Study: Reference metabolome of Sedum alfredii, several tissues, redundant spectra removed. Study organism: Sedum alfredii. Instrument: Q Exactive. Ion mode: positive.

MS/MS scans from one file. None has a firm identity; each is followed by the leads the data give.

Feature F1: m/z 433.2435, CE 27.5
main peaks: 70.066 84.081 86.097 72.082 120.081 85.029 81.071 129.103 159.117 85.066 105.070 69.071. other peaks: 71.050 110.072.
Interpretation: By mass alone: 129.103 C6H13N2O+, 120.081 C8H10N+, 110.072 C5H8N3+, 105.070 C8H9+, 86.097 C5H12N+, 85.066 C5H9O+, 85.029 C4H5O2+, 84.081 C5H10N+, 81.071 C6H9+. Often a marker: 120.081 (phenylalanine immonium), 110.072 (histidine immonium), 86.097 (leucine or isoleucine immonium); isomers are possible. Formula: undetermined. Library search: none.

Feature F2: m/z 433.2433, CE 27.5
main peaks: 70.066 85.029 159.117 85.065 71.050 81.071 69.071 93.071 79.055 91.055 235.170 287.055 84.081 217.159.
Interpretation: By mass alone: 159.117 C12H15+, 93.071 C7H9+, 91.055 C7H7+, 85.065 C5H9O+, 85.029 C4H5O2+, 84.081 C5H10N+, 81.071 C6H9+, 79.055 C6H7+. Often a marker: 91.055 (benzyl or tropylium), 84.081 (lysine or pipecolate immonium); isomers are possible. Formula: undetermined. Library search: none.

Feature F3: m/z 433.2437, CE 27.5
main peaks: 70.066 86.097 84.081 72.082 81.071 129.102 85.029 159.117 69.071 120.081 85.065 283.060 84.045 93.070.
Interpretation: By mass alone: 159.117 C12H15+, 129.102 C6H13N2O+, 120.081 C8H10N+, 93.070 C7H9+, 86.097 C5H12N+, 85.065 C5H9O+, 85.029 C4H5O2+, 84.081 C5H10N+, 84.045 C4H6NO+, 81.071 C6H9+. Often a marker: 120.081 (phenylalanine immonium), 86.097 (leucine or isoleucine immonium), 84.081 (lysine or pipecolate immonium); isomers are possible. Formula: undetermined. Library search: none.

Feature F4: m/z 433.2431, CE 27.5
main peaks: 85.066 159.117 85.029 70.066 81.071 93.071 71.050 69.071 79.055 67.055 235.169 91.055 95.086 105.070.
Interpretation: By mass alone: 159.117 C12H15+, 105.070 C8H9+, 95.086 C7H11+, 93.071 C7H9+, 91.055 C7H7+, 85.066 C5H9O+, 85.029 C4H5O2+, 81.071 C6H9+, 79.055 C6H7+. Often a marker: 91.055 (benzyl or tropylium); isomers are possible. Formula: undetermined. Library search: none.

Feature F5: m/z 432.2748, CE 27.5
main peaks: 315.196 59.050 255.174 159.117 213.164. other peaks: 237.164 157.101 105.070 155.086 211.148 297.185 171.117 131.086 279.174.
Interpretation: Best ion formula, uncertain: C25H38NO5+. Confidence 0.76.
Annotated peaks: 59.050: C3H7O+; 105.070: C8H9+; 131.086: C10H11+; 155.086: C12H11+; 157.101: C12H13+; 159.117: C12H15+; 171.117: C13H15+; 211.148: C16H19+; 213.164: C16H21+; 237.164: C18H21+ loss of C7H17NO5; 255.174: C18H23O+ loss of C7H15NO4; 297.185: C20H25O2+ loss of C5H13NO3; 315.196: C20H27O3+ loss of C5H11NO2

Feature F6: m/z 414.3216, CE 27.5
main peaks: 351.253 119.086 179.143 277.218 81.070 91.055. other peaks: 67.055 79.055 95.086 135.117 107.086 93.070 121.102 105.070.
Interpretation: C23H44NO5+; most likely C23H40O5 as [M+NH4]+. No structure assigned. Confidence 0.86.
Annotated peaks: 67.055: C5H7+; 79.055: C6H7+; 81.070: C6H9+; 91.055: C7H7+; 93.070: C7H9+; 95.086: C7H11+; 105.070: C8H9+; 107.086: C8H11+; 119.086: C9H11+; 121.102: C9H13+; 135.117: C10H15+; 179.143: C12H19O+; 351.253: C21H35O4+ loss of C2H9NO

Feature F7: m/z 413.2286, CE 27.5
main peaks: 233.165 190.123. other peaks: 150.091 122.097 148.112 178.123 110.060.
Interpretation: Precursor loses C6H12O6 to 233.165. Tentative formulas, best first: C20H33N2O7+ (92% of fragment height). Assuming C20H33N2O7+: fragments: 233.165 C14H21N2O+, 190.123 C12H16NO+, 178.123 C11H16NO+, 150.091 C9H12NO+, 148.112 C10H14N+, 122.097 C8H12N+. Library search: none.

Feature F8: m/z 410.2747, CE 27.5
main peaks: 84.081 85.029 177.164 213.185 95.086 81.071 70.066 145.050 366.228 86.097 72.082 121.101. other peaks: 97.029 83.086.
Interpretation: Best ion formula, uncertain: C19H40NO8+. Confidence 0.59.
Annotated peaks: 81.071: C6H9+; 83.086: C6H11+; 85.029: C4H5O2+; 95.086: C7H11+; 97.029: C5H5O2+; 121.101: C9H13+; 145.050: C6H9O4+; 177.164: C13H21+; 213.185: C13H25O2+ loss of C6H15NO6
